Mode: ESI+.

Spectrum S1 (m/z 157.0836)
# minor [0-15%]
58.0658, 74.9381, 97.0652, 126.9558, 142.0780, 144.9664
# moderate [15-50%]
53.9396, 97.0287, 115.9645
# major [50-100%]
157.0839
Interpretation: By mass alone: 97.0287 C5H5O2+. Formula: undetermined. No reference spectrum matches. Retention 88 s.

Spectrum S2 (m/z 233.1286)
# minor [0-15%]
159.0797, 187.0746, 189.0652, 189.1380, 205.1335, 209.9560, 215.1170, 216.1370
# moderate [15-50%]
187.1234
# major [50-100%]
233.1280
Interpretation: Ion C13H17N2O2+, likely [M+H]+ of C13H16N2O2; structure open. A better scan would help confirm this. Retention 88 s.
Peak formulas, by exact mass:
187.1234 C12H15N2+ (CH2O2 lost)
205.1335 C12H17N2O+ (CO lost)
233.1280 precursor

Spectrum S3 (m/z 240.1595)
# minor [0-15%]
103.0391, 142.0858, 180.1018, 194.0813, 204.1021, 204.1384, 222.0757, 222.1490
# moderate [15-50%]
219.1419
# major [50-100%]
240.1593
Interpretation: Ion formula probably C13H22NO3+. Retention 88 s.
Peak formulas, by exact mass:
103.0391 C4H7O3+
142.0858 C7H12NO2+ (C6H10O lost)
180.1018 C10H14NO2+ (C3H8O lost)
204.1384 C13H18NO+ (2 H2O lost)
222.1490 C13H20NO2+ (H2O lost)
240.1593 precursor

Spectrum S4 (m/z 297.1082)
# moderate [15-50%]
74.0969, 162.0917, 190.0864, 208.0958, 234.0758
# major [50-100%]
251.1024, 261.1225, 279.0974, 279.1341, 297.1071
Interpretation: Ion formula probably C13H17N2O6+. Retention 89 s.

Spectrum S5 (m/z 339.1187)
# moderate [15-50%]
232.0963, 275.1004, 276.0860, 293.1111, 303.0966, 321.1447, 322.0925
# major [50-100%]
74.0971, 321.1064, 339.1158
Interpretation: Losses from the precursor: NH3 to 322.0925. By mass alone: 74.0971 C4H12N+. Formula: undetermined. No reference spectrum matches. Retention 90 s.

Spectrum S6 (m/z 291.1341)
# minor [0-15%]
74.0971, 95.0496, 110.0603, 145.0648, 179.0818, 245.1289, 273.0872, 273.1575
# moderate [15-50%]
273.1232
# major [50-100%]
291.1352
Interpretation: The ion is C15H19N2O4+. Retention 91 s.
Peak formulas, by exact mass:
74.0971 C4H12N+
95.0496 C6H7O+
110.0603 C6H8NO+
145.0648 C10H9O+
179.0818 C9H11N2O2+
245.1289 C14H17N2O2+ (CH2O2 lost)
291.1352 precursor

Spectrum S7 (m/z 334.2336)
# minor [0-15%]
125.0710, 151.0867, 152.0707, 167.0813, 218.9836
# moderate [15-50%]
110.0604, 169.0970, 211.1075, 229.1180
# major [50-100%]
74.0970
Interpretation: By mass alone: 125.0710 C6H9N2O+, 110.0604 C6H8NO+, 74.0970 C4H12N+. Formula: undetermined. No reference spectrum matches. Retention 94 s.

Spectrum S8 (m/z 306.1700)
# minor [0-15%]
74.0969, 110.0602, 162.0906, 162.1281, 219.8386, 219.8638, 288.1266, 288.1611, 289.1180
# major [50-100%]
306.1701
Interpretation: Ion formula probably C17H24NO4+. Retention 95 s.

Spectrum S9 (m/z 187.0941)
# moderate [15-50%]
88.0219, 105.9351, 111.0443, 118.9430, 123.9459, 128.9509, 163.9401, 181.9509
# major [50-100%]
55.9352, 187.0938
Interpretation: The ion is C7H16NaO4+. Another ion of the same compound would help confirm this. Much of the strong signal is not assigned to this ion. Retention 95 s.

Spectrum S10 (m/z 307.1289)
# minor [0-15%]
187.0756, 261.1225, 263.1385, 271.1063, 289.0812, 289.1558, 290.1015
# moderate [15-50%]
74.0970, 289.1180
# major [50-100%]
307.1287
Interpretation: Ion formula probably C15H19N2O5+. Retention 96 s.

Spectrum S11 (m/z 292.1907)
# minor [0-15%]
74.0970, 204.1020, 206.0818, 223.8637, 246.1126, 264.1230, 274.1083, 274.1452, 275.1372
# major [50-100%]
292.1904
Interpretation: Ion C17H26NO3+, likely [M+H]+ of C17H25NO3; structure open. Retention 97 s.

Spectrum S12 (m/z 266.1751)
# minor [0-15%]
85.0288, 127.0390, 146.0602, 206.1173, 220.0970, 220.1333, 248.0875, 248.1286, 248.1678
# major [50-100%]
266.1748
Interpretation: The ion is C15H24NO3+. A better scan would help confirm this. Retention 98 s.

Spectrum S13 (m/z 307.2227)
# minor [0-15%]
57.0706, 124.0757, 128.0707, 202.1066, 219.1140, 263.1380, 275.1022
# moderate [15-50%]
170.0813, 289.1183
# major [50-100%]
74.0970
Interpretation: By mass alone: 74.0970 C4H12N+. Formula: undetermined. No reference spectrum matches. Retention 99 s.

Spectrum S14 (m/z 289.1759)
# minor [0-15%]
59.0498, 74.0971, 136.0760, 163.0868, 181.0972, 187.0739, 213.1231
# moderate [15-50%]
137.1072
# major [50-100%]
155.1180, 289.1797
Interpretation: By mass alone: 155.1180 C8H15N2O+, 74.0971 C4H12N+. Candidate ion formulas, none certain: C13H25N2O5+ 0.32. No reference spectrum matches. Retention 100 s.

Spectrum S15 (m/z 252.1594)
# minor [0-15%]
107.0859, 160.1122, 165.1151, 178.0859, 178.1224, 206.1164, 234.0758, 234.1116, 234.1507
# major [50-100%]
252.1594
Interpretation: The ion is C14H22NO3+. Retention 103 s.
Peak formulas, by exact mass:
107.0859 C8H11+
160.1122 C11H14N+ (C3H8O3 lost)
165.1151 C10H15NO+•
178.0859 C10H12NO2+ (C4H10O lost)
178.1224 C11H16NO+ (C3H6O2 lost)
252.1594 precursor

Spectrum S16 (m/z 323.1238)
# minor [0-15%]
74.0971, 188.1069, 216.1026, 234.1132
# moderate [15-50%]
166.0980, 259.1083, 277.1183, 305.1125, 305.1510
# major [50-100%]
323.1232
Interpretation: The ion is C15H19N2O6+. A better scan would help confirm this. Retention 103 s.
Peak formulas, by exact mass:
74.0971 C4H12N+
188.1069 C12H14NO+
216.1026 C13H14NO2+
234.1132 C13H16NO3+ (C2H3NO3 lost)
259.1083 C14H15N2O3+ (CH2O2 + H2O lost)
277.1183 C14H17N2O4+ (CH2O2 lost)
323.1232 precursor

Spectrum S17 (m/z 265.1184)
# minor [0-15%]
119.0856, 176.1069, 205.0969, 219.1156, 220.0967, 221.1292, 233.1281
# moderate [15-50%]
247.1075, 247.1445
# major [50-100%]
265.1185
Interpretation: The ion is C13H17N2O4+. Retention 105 s.
Peak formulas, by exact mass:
119.0856 C9H11+
176.1069 C11H14NO+ (C2H3NO3 lost)
205.0969 C11H13N2O2+ (C2H4O2 lost)
220.0967 C12H14NO3+ (CH3NO lost)
221.1292 C12H17N2O2+ (CO2 lost)
265.1185 precursor

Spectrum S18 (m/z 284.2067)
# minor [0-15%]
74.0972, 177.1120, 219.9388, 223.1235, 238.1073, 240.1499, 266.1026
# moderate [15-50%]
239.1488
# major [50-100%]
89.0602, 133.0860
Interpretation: Ion C12H30NO6+, likely [M+NH4]+ of C12H26O6; structure open. Retention 106 s.
Peak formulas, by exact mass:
89.0602 C4H9O2+
133.0860 C6H13O3+
239.1488 C10H23O6+ (C2H7N lost)

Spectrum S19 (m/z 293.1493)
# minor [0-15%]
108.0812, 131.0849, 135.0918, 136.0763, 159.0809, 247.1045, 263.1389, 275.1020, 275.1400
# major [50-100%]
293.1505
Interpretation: Ion formula probably C15H21N2O4+. Retention 106 s.
Peak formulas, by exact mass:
108.0812 C7H10N+
135.0918 C8H11N2+
136.0763 C8H10NO+
159.0809 C11H11O+
275.1400 C15H19N2O3+ (H2O lost)
293.1505 precursor

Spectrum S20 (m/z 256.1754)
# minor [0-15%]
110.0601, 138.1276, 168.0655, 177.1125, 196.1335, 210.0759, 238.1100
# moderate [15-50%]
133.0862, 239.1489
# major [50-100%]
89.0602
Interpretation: Likely pentaethylene glycol, OCCOCCOCCOCCOCCO (C10H22O6, [M+NH4]+). Class: Organooxygen compounds. Retention 107 s.
Ranked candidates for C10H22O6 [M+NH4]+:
0.86 pentaethylene glycol, OCCOCCOCCOCCOCCO
0.14 other
Peak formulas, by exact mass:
89.0602 C4H9O2+ (*CCOCCO)
133.0862 C6H13O3+ (*CCOCCOCCO)
177.1125 C8H17O4+ (*CCOCCOCCOCCO)
239.1489 C10H23O6+ (NH3 lost)

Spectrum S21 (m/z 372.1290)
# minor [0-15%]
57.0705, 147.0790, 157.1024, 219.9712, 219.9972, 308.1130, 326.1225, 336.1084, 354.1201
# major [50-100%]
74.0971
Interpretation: Ion C16H22NO9+, likely [M+H]+ of C16H21NO9; structure open. A better scan would help confirm this. Retention 109 s.
Peak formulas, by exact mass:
57.0705 C4H9+
74.0971 C4H12N+
157.1024 C12H13+
308.1130 C15H18NO6+ (CH2O2 + H2O lost)
336.1084 C16H18NO7+ (2 H2O lost)
354.1201 C16H20NO8+ (H2O lost)

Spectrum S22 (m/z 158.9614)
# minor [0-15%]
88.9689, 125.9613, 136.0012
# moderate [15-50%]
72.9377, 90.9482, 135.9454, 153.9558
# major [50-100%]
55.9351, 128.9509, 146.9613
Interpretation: Likely inorganic or metal-containing ion. Retention 111 s.

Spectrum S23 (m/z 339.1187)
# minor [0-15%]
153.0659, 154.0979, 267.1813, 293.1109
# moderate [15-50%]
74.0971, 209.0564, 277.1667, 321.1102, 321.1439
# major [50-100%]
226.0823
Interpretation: The ion is C15H19N2O7+. A better scan would help confirm this. Retention 111 s.

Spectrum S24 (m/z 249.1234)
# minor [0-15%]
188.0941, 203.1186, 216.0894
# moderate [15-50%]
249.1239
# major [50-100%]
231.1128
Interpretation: Ion C13H17N2O3+, likely [M+H]+ of C13H16N2O3; structure open. Retention 113 s.
Peak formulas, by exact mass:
203.1186 C12H15N2O+ (CH2O2 lost)
216.0894 C12H12N2O2+•
231.1128 C13H15N2O2+ (H2O lost)
249.1239 precursor

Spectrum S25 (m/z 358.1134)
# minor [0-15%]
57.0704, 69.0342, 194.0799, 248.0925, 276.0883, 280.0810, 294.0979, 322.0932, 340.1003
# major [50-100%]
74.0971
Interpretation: Ion formula probably C15H20NO9+. A better scan would help confirm this. Retention 113 s.
Peak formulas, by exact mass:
57.0704 C4H9+
69.0342 C4H5O+
74.0971 C4H12N+
248.0925 C13H14NO4+
276.0883 C14H14NO5+ (CH6O4 lost)
294.0979 C14H16NO6+ (CH2O2 + H2O lost)
322.0932 C15H16NO7+ (2 H2O lost)

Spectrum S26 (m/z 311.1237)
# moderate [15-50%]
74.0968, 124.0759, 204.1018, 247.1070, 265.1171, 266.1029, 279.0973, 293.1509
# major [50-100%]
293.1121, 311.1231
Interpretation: The ion is C14H19N2O6+. A better scan would help confirm this. Retention 115 s.
Peak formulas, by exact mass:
74.0968 C4H12N+
124.0759 C7H10NO+
204.1018 C12H14NO2+
266.1029 C13H16NO5+ (CH3NO lost)
311.1231 precursor

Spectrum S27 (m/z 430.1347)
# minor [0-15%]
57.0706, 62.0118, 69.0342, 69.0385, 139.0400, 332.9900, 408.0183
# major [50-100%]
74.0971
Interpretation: By mass alone: 74.0971 C4H12N+. Candidate ion formulas, none certain: C18H24NO11+ 0.22. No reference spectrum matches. Retention 116 s.

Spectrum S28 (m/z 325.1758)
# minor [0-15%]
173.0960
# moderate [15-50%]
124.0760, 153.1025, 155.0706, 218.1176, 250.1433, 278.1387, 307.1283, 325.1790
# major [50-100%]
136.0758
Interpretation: Ion formula probably C16H25N2O5+. Retention 117 s.
Peak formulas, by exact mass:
124.0760 C7H10NO+
136.0758 C8H10NO+
153.1025 C8H13N2O+
155.0706 C8H11O3+
173.0960 C12H13O+
218.1176 C13H16NO2+
278.1387 C15H20NO4+ (CH5NO lost)
325.1790 precursor

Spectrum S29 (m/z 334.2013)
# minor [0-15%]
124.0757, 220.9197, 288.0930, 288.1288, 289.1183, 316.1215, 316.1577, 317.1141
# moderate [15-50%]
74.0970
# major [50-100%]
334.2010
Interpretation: Ion C19H28NO4+, likely [M+H]+ of C19H27NO4; structure open. Retention 118 s.
Peak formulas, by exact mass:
74.0970 C4H12N+
124.0757 C7H10NO+
334.2010 precursor

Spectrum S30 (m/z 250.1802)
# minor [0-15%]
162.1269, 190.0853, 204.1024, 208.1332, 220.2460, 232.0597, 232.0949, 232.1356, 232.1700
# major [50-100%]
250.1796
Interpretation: Ion C15H24NO2+, likely [M+H]+ of C15H23NO2; structure open. Retention 119 s.

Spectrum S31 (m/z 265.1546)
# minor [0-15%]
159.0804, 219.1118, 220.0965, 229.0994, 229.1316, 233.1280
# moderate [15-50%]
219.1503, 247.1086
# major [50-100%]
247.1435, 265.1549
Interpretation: The ion is C14H21N2O3+. A better scan would help confirm this. Retention 120 s.

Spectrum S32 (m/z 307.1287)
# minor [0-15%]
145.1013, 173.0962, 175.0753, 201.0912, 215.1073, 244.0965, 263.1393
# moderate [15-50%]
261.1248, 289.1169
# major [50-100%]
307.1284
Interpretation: Ion formula probably C15H19N2O5+. A better scan would help confirm this. Retention 122 s.
Peak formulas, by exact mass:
145.1013 C11H13+
173.0962 C12H13O+
175.0753 C11H11O2+
201.0912 C13H13O2+
215.1073 C14H15O2+ (CH4N2O3 lost)
261.1248 C14H17N2O3+ (CH2O2 lost)
263.1393 C14H19N2O3+ (CO2 lost)
307.1284 precursor

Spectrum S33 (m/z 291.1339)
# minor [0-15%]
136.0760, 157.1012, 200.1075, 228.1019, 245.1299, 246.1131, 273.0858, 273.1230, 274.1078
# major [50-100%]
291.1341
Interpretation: The ion is C15H19N2O4+. Retention 122 s.
Peak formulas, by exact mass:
136.0760 C8H10NO+
157.1012 C12H13+
200.1075 C13H14NO+ (C2H5NO3 lost)
228.1019 C14H14NO2+ (CH5NO2 lost)
245.1299 C14H17N2O2+ (CH2O2 lost)
246.1131 C14H16NO3+ (CH3NO lost)
274.1078 C15H16NO4+ (NH3 lost)
291.1341 precursor

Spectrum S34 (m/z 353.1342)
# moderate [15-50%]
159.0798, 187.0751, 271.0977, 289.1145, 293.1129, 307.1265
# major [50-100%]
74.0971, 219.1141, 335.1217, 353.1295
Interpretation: The ion is C16H21N2O7+. Another ion of the same compound would help confirm this. Retention 122 s.
Peak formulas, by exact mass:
74.0971 C4H12N+
187.0751 C12H11O2+
219.1141 C12H15N2O2+

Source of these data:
Source given for the study: environmental samples
MS platform: Q Exactive
Study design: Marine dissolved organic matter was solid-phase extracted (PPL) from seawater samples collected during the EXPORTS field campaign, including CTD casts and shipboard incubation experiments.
Method: LC-MS/MS positive mode, Q Exactive
Setting: CTD cast seawater
Material: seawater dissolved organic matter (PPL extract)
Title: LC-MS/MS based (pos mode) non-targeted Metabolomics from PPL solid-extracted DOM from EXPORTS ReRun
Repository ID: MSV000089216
